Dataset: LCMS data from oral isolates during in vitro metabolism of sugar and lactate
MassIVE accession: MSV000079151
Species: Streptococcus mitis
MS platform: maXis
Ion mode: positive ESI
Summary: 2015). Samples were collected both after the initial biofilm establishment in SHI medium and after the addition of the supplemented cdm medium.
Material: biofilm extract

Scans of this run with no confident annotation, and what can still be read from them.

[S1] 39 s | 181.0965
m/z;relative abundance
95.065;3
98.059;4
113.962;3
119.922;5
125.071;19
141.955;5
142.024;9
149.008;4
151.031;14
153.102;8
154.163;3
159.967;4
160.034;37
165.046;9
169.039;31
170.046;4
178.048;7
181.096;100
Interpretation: Ion formula probably C9H13N2O2+. This scan alone may not settle the call.

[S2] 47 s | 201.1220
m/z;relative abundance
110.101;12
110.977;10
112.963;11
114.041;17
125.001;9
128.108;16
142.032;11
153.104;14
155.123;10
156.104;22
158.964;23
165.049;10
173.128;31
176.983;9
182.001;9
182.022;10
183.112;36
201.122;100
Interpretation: Ion formula probably C9H17N2O3+. This scan alone may not settle the call.

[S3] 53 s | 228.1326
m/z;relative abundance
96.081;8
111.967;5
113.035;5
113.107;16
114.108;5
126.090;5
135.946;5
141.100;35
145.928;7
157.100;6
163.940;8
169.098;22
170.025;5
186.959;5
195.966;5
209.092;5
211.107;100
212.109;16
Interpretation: Ion C10H18N3O3+, likely [M+H]+ of C10H17N3O3; structure open. This scan alone may not settle the call.
Peak assignments: m/z 96.081 C6H10N+; m/z 113.035 C4H5N2O2+; m/z 113.107 C6H13N2+; m/z 126.090 C7H12NO+; m/z 141.100 C7H13N2O+ (C3H5NO2 lost); m/z 169.098 C8H13N2O2+ (C2H5NO lost); m/z 211.107 C10H15N2O3+ (NH3 lost)
Structure candidates for C10H17N3O3 [M+H]+, most likely first: CC(C)CC1NC(=O)C(CC(N)=O)NC1=O: 18%; Cordycedipeptide A, CCC(C)C1NC(=O)C(CC(N)=O)NC1=O: 7%; something else: 75%

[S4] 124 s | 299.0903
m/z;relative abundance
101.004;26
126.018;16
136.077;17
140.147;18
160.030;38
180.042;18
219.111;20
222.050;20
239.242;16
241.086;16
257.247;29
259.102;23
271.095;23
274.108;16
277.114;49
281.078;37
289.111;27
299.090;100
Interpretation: Ion formula probably C17H15O5+. This scan alone may not settle the call. Much of the strong signal is not assigned to this ion.

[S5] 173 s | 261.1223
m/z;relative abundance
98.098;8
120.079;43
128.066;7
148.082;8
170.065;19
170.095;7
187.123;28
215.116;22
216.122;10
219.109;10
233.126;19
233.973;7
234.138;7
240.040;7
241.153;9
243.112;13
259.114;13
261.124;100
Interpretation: Ion formula probably C14H17N2O3+. This scan alone may not settle the call.

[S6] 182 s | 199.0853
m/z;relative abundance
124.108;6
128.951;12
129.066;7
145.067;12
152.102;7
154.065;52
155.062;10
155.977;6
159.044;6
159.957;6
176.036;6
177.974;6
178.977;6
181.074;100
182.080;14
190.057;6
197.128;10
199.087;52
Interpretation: Ion C12H11N2O+, likely [M+H]+ of C12H10N2O; structure open. This scan alone may not settle the call.
Peak assignments: m/z 154.065 C11H8N+ (CH3NO lost); m/z 181.074 C12H9N2+ (H2O lost); m/z 199.087 precursor
Structure candidates for C12H10N2O [M+H]+, most likely first: OCc1nccc2c1[nH]c1ccccc12: 15%; 9H-pyrido[3,4-b]indol-3-ylmethanol, OCc1cc2c(cn1)[nH]c1ccccc12: 6%; something else: 79%

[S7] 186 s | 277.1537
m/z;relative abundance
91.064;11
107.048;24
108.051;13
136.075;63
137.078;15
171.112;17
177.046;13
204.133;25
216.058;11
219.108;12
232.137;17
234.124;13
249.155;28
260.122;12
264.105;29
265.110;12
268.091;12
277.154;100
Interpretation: Ion formula probably C15H21N2O3+.

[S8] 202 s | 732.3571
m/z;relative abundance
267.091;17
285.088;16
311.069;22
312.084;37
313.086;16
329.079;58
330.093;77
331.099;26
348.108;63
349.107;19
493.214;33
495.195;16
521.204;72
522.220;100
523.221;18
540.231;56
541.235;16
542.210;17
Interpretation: Candidate ion formulas, none certain: C45H50NO8+ (97% of fragment height).
